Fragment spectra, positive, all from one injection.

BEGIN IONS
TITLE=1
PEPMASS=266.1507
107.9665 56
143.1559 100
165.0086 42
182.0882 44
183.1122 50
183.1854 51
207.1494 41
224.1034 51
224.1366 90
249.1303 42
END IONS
Precursor loses C3H6 to 224.1034. RT 836 s.

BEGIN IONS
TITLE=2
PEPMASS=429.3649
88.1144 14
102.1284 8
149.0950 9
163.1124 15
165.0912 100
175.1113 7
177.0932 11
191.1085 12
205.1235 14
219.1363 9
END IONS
Low-mass fragments fit 163.1124 C11H15O+, 102.1284 C6H16N+. RT 707 s.

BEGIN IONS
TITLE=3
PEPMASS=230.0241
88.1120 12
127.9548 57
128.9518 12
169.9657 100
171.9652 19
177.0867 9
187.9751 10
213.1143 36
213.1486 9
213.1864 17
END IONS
No annotation. RT 865 s.

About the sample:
Run type: pooled QC
Method: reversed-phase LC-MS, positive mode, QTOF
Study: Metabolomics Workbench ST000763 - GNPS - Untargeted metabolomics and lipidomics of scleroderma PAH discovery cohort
